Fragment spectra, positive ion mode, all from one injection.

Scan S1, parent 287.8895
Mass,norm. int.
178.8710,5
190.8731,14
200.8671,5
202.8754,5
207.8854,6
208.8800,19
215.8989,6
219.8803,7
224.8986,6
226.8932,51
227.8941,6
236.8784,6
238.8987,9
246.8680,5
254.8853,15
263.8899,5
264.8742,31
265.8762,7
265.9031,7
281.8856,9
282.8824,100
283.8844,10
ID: Likely inorganic or metal-containing ion. RT 14.9 min.

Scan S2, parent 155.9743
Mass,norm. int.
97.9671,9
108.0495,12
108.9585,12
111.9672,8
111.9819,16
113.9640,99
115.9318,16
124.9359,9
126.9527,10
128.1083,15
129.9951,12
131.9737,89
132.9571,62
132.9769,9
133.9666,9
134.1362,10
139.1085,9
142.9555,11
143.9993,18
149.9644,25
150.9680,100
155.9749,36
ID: Likely inorganic or metal-containing ion. RT 14.9 min.

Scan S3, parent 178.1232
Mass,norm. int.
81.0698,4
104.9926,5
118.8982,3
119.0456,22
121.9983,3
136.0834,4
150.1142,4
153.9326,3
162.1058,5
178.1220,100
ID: Composition C11H16NO+; not identified further. This scan alone may not settle the call. RT 14.7 min.

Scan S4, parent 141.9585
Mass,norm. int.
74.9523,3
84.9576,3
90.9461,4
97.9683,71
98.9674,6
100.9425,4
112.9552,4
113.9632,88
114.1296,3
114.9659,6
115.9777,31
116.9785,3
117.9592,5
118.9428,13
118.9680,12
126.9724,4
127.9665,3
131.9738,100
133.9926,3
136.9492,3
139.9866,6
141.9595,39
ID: Likely inorganic or metal-containing ion. RT 14.8 min.

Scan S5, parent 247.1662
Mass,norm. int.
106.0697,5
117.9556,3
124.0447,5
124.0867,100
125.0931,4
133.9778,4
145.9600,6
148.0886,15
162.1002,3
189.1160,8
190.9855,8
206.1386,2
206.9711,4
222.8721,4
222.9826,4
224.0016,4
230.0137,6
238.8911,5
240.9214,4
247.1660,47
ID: Composition C12H19N6+; not identified further. This scan alone may not settle the call. RT 14.7 min.
Peaks:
- 124.0867 C6H10N3+
- 148.0886 C8H10N3+ loss of C4H9N3
- 247.1660 precursor

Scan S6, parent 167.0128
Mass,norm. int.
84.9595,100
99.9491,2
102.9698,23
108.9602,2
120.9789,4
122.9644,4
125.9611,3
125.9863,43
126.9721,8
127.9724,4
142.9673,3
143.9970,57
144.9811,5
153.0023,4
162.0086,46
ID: Likely inorganic or metal-containing ion. RT 14.9 min.

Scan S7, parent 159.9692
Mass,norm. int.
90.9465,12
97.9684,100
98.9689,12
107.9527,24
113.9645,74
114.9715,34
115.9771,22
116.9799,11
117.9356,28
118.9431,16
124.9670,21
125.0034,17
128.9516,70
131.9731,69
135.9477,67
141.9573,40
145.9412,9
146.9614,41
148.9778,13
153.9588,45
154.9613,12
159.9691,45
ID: Likely inorganic or metal-containing ion. RT 14.9 min.

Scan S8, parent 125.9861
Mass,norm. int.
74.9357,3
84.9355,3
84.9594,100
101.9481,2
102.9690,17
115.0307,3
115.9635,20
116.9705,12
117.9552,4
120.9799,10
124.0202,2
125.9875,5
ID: Likely inorganic or metal-containing ion. RT 14.9 min.

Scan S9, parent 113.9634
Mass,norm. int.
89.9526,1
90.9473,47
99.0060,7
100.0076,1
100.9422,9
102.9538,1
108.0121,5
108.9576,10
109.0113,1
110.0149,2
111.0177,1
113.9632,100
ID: Likely inorganic or metal-containing ion. RT 14.7 min.

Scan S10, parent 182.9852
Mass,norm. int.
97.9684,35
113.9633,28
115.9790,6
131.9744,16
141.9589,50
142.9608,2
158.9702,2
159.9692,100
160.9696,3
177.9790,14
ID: Likely inorganic or metal-containing ion. RT 14.8 min.

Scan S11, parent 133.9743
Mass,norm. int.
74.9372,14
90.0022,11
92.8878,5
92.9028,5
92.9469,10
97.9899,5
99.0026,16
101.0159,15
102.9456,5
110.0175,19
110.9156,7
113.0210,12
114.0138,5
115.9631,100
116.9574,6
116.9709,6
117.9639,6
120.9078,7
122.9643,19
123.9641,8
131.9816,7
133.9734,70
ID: Likely inorganic or metal-containing ion. RT 14.7 min.

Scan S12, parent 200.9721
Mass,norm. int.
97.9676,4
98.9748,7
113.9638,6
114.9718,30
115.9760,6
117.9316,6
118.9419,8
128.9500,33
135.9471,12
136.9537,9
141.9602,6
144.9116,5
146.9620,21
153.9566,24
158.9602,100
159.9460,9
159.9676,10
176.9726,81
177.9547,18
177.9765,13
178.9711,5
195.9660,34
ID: Likely inorganic or metal-containing ion. RT 14.9 min.

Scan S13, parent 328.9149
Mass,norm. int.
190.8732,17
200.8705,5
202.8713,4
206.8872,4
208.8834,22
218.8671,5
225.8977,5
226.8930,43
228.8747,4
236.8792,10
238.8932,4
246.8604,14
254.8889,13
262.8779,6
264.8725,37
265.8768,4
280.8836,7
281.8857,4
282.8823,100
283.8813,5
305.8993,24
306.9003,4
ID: Likely inorganic or metal-containing ion. RT 14.9 min.

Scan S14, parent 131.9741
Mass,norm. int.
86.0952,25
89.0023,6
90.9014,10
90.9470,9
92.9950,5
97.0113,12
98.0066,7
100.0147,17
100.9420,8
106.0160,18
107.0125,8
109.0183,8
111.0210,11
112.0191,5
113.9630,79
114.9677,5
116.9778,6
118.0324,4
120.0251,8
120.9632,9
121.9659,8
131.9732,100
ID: Probably not a sample metabolite as such: iron adduct ion, FeC2H6NO2+. This scan alone may not settle the call. RT 14.8 min.

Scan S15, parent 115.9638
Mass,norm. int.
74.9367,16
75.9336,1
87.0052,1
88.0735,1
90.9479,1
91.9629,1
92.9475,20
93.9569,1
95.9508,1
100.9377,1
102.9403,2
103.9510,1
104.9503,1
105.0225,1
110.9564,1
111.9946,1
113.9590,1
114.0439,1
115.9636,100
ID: Likely inorganic or metal-containing ion. RT 14.7 min.

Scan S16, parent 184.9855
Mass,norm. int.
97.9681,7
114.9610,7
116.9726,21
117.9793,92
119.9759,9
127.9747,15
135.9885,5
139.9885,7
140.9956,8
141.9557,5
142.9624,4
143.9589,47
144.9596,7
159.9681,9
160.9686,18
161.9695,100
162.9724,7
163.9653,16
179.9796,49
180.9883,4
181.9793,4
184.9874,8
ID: Likely inorganic or metal-containing ion. RT 14.7 min.

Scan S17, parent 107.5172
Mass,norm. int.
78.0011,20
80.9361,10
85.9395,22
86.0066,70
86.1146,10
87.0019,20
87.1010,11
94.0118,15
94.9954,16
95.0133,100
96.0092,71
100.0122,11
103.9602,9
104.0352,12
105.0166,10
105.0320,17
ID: No formula scored well. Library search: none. RT 14.9 min.

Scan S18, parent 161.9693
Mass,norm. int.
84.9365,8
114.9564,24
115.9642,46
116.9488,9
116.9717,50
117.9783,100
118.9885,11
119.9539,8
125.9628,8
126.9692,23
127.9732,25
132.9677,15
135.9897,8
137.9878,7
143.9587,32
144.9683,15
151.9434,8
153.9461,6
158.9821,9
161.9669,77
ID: Likely inorganic or metal-containing ion. RT 14.7 min.

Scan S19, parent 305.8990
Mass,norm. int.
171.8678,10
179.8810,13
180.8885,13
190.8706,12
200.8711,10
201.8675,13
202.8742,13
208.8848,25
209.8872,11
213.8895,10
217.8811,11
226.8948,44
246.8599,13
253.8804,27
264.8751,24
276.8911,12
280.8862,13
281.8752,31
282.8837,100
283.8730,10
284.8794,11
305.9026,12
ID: Likely inorganic or metal-containing ion. This scan alone may not settle the call. RT 14.8 min.

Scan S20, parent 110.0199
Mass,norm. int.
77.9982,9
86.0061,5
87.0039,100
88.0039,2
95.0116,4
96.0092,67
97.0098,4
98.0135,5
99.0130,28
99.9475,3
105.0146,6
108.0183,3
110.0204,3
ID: Probably not a sample metabolite as such: magnesium adduct ion, MgC2H7O2Na+. RT 14.8 min.

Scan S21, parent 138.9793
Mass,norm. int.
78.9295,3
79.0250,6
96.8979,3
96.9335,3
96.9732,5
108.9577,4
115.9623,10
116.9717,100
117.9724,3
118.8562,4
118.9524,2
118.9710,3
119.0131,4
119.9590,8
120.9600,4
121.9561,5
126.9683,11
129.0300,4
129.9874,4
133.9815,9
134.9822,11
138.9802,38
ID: Likely inorganic or metal-containing ion. RT 14.7 min.

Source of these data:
Mass spectrometer: maXis
Sample metadata: method: reverse phase C18, ESI positive, maXis Impact HD; run type: blank
Title: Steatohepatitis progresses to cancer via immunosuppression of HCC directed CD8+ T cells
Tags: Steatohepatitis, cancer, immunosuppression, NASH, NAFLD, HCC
